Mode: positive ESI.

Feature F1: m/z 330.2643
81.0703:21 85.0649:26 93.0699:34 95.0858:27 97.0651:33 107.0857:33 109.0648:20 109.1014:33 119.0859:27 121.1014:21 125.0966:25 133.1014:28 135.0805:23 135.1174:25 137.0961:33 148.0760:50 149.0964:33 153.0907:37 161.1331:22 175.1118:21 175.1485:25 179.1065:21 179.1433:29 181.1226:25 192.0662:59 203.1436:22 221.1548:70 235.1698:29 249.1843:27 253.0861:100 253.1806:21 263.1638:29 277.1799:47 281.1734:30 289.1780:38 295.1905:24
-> Best ion formula, uncertain: C18H36NO4+. Retention 8.6 min.

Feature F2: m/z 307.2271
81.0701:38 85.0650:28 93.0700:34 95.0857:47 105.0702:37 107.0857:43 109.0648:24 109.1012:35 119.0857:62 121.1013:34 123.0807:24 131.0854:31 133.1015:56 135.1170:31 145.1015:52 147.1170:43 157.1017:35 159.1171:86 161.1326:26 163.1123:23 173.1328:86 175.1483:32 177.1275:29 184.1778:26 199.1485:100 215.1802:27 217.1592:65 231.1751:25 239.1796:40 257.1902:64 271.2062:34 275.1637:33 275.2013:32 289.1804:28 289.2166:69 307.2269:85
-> Neutral losses: H2O to 289.2166, CH4O to 275.2013, 2 H2O to 271.2062. Ion formula C19H31O3+; adduct and structure open. Retention 9.9 min.

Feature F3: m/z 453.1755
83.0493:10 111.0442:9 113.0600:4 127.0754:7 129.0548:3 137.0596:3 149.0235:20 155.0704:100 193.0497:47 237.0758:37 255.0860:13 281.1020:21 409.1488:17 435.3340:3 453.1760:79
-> Tentatively O=C1CCCCC(=O)OCCOCCOC(=O)c2cccc(c2)C(=O)OCCOCCO1 or a related isomer (C22H28O10, [M+H]+). Likely class: Carboxylic acids and derivatives. Retention 8.7 min.
Structure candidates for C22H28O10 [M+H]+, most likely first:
- O=C1CCCCC(=O)OCCOCCOC(=O)c2ccccc2C(=O)OCCOCCO1 30%
- O=C1CCCCC(=O)OCCOCCOC(=O)c2cccc(c2)C(=O)OCCOCCO1 23%
- O=C1CCCCC(=O)OCCOCCOC(=O)c2ccc(cc2)C(=O)OCCOCCO1 (in silico) 3%
- other 44%

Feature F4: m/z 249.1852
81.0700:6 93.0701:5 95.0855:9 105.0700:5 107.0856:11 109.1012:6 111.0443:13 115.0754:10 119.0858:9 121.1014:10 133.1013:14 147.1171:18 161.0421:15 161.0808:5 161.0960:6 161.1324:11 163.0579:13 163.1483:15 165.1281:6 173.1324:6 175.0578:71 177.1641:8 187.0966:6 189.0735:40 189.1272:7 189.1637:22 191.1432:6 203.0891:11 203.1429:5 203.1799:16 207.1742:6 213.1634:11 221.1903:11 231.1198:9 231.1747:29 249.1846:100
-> Neutral losses: H2O to 231.1747, 2 H2O to 213.1634, CH2O2 to 203.1799, C2H4O2 to 189.1637. Ion formula C16H25O2+; adduct and structure open. Retention 9.3 min.

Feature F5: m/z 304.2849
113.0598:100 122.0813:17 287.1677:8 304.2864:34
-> Tentatively N,N-bis(2-hydroxyethyl)tridecan-1-amine oxide, CCCCCCCCCCCCC[N+]([O-])(CCO)CCO or a related isomer (C17H37NO3, [M+H]+). Retention 9.1 min.
Structure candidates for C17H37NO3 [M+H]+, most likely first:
- N,N-bis(2-hydroxyethyl)tridecan-1-amine oxide, CCCCCCCCCCCCC[N+]([O-])(CCO)CCO 58%
- other 42%

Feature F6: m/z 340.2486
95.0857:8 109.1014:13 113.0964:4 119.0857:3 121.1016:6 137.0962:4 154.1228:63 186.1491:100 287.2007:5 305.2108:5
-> Ion formula C19H34NO4+; adduct and structure open. This scan alone may not settle the call. Retention 9.3 min.

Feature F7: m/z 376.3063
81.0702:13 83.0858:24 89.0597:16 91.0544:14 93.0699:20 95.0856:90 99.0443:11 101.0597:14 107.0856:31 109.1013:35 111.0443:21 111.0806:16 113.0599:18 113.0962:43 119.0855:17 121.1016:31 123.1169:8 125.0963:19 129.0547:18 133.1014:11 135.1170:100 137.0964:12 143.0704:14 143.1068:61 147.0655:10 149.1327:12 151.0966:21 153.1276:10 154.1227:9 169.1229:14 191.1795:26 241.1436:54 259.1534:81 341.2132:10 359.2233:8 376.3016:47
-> Likely formula C20H38O5 ([M+NH4]+, ion C20H42NO5+). This scan alone may not settle the call. Retention 9.8 min.

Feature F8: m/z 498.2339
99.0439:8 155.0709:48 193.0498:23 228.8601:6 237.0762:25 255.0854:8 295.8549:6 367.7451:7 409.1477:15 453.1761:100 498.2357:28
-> Neutral losses: C2H7N to 453.1761. Low-mass fragments fit 155.0709 C8H11O3+, 99.0439 C5H7O2+. Candidate ion formulas, none certain: C24H36NO10+, score 0.73. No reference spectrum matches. Retention 8.6 min.

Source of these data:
Source given for the study: environmental samples
MS platform: Q Exactive
Sample metadata: material: reef water dissolved organic matter; setting: coral reef
Title: Moorea2021 Diel PearlJam Recharge
Accession: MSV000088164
